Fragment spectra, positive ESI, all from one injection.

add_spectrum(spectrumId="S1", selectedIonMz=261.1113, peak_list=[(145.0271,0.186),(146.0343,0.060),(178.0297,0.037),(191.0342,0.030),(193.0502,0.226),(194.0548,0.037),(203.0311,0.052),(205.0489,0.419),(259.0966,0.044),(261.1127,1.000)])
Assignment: Likely formula C15H16O4 ([M+H]+, ion C15H17O4+). This scan alone may not settle the call. Estimated probability 0.74. Retention 5.6 min.
Peaks:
  145.0271 C9H5O2+
  191.0342 C10H7O4+ (C5H10 lost)
  193.0502 C10H9O4+ (C5H8 lost)
  205.0489 C11H9O4+ (C4H8 lost)
  261.1127 C15H17O4+ (precursor)

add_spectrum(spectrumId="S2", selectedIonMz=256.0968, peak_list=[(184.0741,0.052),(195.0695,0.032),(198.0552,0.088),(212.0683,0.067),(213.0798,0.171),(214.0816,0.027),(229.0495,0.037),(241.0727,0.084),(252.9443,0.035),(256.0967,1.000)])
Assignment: Ranked ion formulas (unconfirmed): C15H14NO3+ (score 0.92, explains 57%). Top candidate: [M+H]+ of C15H13NO3. If C15H14NO3+: fragments: 212.0683 C13H10NO2+, 198.0552 C12H8NO2+, 184.0741 C12H10NO+. Retention 5.6 min.

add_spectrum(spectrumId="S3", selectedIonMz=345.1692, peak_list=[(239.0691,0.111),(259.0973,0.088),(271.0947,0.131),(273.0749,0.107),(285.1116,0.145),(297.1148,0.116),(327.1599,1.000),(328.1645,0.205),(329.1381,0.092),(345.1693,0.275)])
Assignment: Likely formula C20H24O5 ([M+H]+, ion C20H25O5+). Estimated probability 0.75. Retention 5.6 min.
Peaks:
  259.0973 C15H15O4+ (C5H10O lost)
  271.0947 C16H15O4+ (C4H10O lost)
  273.0749 C15H13O5+ (C5H12 lost)
  285.1116 C17H17O4+ (C3H8O lost)
  327.1599 C20H23O4+ (H2O lost)
  329.1381 C19H21O5+ (CH4 lost)
  345.1693 C20H25O5+ (precursor)

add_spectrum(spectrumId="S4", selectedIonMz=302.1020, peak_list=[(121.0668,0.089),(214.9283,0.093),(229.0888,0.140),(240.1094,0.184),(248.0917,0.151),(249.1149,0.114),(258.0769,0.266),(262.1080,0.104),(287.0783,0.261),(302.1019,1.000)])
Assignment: Best ion formula, uncertain: C16H16NO5+. This scan alone may not settle the call. Retention 5.6 min.

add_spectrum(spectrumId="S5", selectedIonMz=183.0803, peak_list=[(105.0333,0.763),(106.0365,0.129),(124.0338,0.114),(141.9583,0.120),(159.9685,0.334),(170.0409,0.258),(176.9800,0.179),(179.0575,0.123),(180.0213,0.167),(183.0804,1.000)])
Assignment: Tentatively Benzophenone, O=C(c1ccccc1)c1ccccc1 (C13H10O, [M+H]+). Retention 5.7 min.

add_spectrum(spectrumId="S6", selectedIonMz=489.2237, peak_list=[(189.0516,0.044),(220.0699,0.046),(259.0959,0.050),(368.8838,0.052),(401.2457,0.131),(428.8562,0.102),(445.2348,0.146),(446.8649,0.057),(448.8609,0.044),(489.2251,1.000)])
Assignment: Ion formula C28H34NaO6+; adduct and structure open. This scan alone may not settle the call. Retention 5.7 min.

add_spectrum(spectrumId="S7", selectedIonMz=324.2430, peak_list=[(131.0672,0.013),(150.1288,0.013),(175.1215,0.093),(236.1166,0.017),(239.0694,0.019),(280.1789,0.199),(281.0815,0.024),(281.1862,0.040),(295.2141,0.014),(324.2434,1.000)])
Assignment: [M+H]+ of C21H29N3, probably 4-[4-(diethylamino)benzenecarboximidoyl]-N,N-diethylaniline, CCN(CC)c1ccc(C(=N)c2ccc(N(CC)CC)cc2)cc1. Estimated probability 0.71. Retention 5.7 min.
Structure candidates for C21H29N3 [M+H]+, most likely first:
  4-[4-(diethylamino)benzenecarboximidoyl]-N,N-diethylaniline, CCN(CC)c1ccc(C(=N)c2ccc(N(CC)CC)cc2)cc1: 0.71
  not listed: 0.29
Peaks:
  150.1288 C10H16N+ from *c1ccc(N(CC)CC)cc1
  175.1215 C11H15N2+ from *C(=N)c1ccc(N(CC)CC)cc1
  280.1789 C18H22N3+ (C3H8 lost)
  295.2141 C20H27N2+ (CH3N lost)
  324.2434 C21H30N3+ (precursor)

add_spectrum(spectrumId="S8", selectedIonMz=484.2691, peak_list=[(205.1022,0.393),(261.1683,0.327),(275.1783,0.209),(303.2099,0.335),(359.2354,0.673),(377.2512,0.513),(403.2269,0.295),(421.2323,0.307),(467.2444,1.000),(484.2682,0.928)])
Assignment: Best ion formula, uncertain: C28H38NO6+. Estimated probability 0.85. Retention 5.7 min.
Peaks:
  205.1022 C16H13+
  261.1683 C13H25O5+
  275.1783 C21H23+
  303.2099 C23H27+
  359.2354 C26H31O+
  403.2269 C27H31O3+ (CH7NO3 lost)
  467.2444 C28H35O6+ (NH3 lost)
  484.2682 C28H38NO6+ (precursor)

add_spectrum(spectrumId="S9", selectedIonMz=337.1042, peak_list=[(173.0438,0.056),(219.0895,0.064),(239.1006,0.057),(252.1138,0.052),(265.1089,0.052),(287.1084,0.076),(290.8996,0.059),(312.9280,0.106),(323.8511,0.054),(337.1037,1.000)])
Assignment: Best ion formula, uncertain: C18H18NaO5+. This ion alone may not settle the call. Retention 5.7 min.

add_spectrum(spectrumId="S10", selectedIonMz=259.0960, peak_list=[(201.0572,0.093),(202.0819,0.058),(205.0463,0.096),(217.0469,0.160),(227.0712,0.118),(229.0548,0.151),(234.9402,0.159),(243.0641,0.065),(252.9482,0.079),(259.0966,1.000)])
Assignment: Best ion formula, uncertain: C15H15O4+. Retention 5.7 min.

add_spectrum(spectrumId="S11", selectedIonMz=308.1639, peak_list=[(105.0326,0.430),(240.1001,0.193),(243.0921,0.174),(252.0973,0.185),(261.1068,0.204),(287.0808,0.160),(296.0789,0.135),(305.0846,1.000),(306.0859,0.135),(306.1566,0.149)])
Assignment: Best ion formula, uncertain: C20H22NO2+. This scan alone may not settle the call. Much of the strong signal is not assigned to this ion. Retention 5.8 min.

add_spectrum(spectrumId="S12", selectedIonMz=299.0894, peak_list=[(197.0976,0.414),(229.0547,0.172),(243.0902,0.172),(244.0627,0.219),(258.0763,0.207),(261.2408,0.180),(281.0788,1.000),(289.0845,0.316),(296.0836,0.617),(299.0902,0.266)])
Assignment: Best ion formula, uncertain: C15H16NaO5+. Much of the strong signal is not assigned to this ion. Retention 5.8 min.

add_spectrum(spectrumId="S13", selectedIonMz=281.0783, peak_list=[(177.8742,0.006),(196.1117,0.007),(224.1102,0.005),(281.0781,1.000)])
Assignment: Best ion formula, uncertain: C15H14NaO4+. This scan alone may not settle the call. Retention 5.8 min.

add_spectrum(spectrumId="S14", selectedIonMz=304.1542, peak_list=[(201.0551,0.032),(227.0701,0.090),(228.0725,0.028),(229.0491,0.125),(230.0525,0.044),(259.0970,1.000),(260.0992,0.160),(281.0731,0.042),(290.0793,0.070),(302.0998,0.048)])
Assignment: Best ion formula, uncertain: C17H22NO4+. Estimated probability 0.73. Retention 5.8 min.
Peaks:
  227.0701 C14H11O3+ (C3H11NO lost)
  259.0970 C15H15O4+ (C2H7N lost)

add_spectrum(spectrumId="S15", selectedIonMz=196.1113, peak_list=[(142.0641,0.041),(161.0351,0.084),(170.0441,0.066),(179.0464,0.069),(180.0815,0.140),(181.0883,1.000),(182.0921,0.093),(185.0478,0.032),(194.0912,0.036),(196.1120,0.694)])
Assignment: Best ion formula, uncertain: C14H14N+. May be an in-source fragment. Estimated probability 0.88. Retention 5.8 min.
Peaks:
  142.0641 C10H8N+ (C4H6 lost)
  180.0815 C13H10N+ (CH4 lost)
  196.1120 C14H14N+ (precursor)

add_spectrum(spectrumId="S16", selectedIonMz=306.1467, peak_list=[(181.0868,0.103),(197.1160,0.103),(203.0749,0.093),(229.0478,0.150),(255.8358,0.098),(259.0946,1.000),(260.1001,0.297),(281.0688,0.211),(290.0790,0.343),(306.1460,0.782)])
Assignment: Likely formula C18H21NO2 ([M+Na]+, ion C18H21NNaO2+). This ion alone may not settle the call. Estimated probability 0.72. Retention 5.9 min.

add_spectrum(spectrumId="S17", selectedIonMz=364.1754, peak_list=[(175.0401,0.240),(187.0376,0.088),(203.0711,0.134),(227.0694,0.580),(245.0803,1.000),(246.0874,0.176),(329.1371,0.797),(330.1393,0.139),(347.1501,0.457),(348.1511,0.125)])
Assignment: [M+NH4]+ of C19H22O6; a weak lead is CC(C)CC(=O)OC1C(O)c2c(ccc3ccc(=O)oc23)OC1(C)C or something close to it. Likely class: Coumarins and derivatives. Estimated probability 0.51. Retention 5.9 min.
Structure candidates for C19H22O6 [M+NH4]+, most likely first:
  CC(C)CC(=O)OC1C(O)c2c(ccc3ccc(=O)oc23)OC1(C)C: 0.34
  CC(C)CC(=O)OC1c2c(ccc3ccc(=O)oc23)OC(C)(C)C1O: 0.08
  CCC(C)C(=O)OC1C(O)c2c(ccc3ccc(=O)oc23)OC1(C)C: 0.06
  CCC(C)C(=O)OC1c2c(ccc3ccc(=O)oc23)OC(C)(C)C1O: 0.03
  not listed: 0.49
Peaks:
  175.0401 C10H7O3+
  187.0376 C11H7O3+
  203.0711 C12H11O3+
  245.0803 C14H13O4+
  329.1371 C19H21O5+ (H2O + NH3 lost)
  347.1501 C19H23O6+ (NH3 lost)

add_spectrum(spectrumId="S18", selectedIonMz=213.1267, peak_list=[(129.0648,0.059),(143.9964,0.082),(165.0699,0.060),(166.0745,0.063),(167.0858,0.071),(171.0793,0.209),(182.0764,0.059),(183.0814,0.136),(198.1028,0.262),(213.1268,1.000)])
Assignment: Best ion formula, uncertain: C15H17O+. Retention 6.0 min.

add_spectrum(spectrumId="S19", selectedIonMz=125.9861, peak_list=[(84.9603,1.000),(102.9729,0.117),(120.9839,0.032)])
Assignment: Probably not a sample metabolite as such: calcium adduct ion, CaC3H4NO2+. Estimated probability 0.65. Retention 6.0 min.

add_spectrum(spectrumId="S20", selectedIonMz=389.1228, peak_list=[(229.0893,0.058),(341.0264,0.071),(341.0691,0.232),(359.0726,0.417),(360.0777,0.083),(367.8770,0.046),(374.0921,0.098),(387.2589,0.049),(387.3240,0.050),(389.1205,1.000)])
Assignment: Likely formula C20H20O8 ([M+H]+, ion C20H21O8+). Retention 6.0 min.

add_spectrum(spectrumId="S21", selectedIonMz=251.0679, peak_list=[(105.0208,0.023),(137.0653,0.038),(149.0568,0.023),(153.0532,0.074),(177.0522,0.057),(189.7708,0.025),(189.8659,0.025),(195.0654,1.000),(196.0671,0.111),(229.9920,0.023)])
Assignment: Best ion formula, uncertain: C14H12NaO3+. This ion alone may not settle the call. Much of the strong signal is not assigned to this ion. Retention 6.0 min.

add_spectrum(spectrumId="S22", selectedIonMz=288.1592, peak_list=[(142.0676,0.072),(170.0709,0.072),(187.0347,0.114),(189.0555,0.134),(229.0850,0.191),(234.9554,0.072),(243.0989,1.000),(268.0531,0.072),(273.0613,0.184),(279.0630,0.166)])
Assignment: Best ion formula, uncertain: C17H22NO3+. Estimated probability 0.84. Retention 6.1 min.
Peaks:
  189.0555 C11H9O3+ (C6H13N lost)
  229.0850 C14H13O3+ (C3H9N lost)
  243.0989 C15H15O3+ (C2H7N lost)

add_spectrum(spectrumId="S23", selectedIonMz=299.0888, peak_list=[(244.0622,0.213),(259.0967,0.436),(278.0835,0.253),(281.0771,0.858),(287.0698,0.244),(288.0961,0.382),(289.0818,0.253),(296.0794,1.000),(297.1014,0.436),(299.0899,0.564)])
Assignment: Best ion formula, uncertain: C15H16NaO5+. This scan alone may not settle the call. Much of the strong signal is not assigned to this ion. Retention 6.1 min.

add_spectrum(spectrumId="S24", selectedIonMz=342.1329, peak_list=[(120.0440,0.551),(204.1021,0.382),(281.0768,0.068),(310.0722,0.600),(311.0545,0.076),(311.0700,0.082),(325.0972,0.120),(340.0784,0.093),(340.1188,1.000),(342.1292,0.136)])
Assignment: Best ion formula, uncertain: C19H20NO5+. Retention 6.2 min.

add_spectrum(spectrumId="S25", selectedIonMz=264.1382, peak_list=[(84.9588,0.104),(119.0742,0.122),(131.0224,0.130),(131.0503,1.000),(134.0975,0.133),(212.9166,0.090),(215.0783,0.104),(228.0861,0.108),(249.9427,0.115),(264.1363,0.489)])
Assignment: [M+H]+ of C18H17NO, probably N-methyl-3-phenyl-N-[(Z)-2-phenylethenyl]prop-2-enamide, CN(C=Cc1ccccc1)C(=O)C=Cc1ccccc1. Estimated probability 0.70. Retention 6.3 min.
Structure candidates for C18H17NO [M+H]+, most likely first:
  N-methyl-3-phenyl-N-[(Z)-2-phenylethenyl]prop-2-enamide, CN(C=Cc1ccccc1)C(=O)C=Cc1ccccc1: 0.70
  not listed: 0.30
Peaks:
  131.0503 C9H7O+ from *C(=O)C=Cc1ccccc1
  134.0975 C9H12N+ from *N(C)C=Cc1ccccc1
  264.1363 C18H18NO+ (precursor)

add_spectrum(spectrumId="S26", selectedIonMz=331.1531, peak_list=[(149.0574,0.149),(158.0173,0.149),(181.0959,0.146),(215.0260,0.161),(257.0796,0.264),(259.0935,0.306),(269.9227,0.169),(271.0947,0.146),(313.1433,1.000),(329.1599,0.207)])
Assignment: Best ion formula, uncertain: C19H23O5+. Much of the strong signal is not assigned to this ion. Retention 6.3 min.

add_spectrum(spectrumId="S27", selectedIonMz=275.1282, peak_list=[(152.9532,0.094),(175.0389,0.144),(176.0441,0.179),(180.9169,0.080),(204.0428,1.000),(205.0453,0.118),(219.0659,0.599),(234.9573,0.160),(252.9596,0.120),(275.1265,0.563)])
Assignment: Likely formula C16H18O4 ([M+H]+, ion C16H19O4+). Likely class: Coumarins and derivatives. Estimated probability 0.89. Retention 6.3 min.
Structure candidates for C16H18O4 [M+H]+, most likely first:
  Coumurrayin, COc1cc(OC)c2ccc(=O)oc2c1CC=C(C)C: 0.10
  O-Methylcedrelopsin, COc1cc2ccc(=O)oc2c(CC=C(C)C)c1OC: 0.06
  5,6-dimethoxy-8-(3-methylbut-2-enyl)chromen-2-one, COc1cc(CC=C(C)C)c2oc(=O)ccc2c1OC: 0.05
  6,7-dimethoxy-5-prenyl coumarin, COc1cc2oc(=O)ccc2c(CC=C(C)C)c1OC: 0.04
  not listed: 0.75
Peaks:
  175.0389 C10H7O3+
  219.0659 C12H11O4+ (C4H8 lost)
  275.1265 C16H19O4+ (precursor)

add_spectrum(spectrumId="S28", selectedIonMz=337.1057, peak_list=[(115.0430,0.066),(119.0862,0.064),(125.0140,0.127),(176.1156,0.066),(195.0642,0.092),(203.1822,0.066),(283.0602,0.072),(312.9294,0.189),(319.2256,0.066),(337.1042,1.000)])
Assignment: Small ions: 119.0862 C9H11+. Retention 6.3 min.

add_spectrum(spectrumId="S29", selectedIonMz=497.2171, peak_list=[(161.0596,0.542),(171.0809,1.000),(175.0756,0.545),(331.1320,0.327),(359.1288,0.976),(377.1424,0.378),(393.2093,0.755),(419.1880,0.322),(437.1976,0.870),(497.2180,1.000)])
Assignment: Best ion formula, uncertain: C28H33O8+. Estimated probability 0.87. Retention 6.3 min.
Peaks:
  161.0596 C10H9O2+
  171.0809 C12H11O+
  175.0756 C11H11O2+
  331.1320 C22H19O3+
  419.1880 C26H27O5+ (C2H6O3 lost)
  437.1976 C26H29O6+ (C2H4O2 lost)
  497.2180 C28H33O8+ (precursor)

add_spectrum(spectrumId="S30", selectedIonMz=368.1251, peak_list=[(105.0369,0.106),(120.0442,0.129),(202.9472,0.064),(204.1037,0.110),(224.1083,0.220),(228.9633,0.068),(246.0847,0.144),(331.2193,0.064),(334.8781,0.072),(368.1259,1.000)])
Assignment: Best ion formula, uncertain: C22H19NNaO3+. This ion alone may not settle the call. Retention 6.3 min.

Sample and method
Sample origin: Citrus sinensis
MS platform: maXis 4G
Preparation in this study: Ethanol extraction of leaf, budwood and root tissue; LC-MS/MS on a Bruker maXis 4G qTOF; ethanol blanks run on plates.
Sample: health: Survivor; material: Roots; setting: orchard grove; strain: Hamlin scion; genotype: rootstock Swingle; extract: ethanol; disease rating: 1
Dataset: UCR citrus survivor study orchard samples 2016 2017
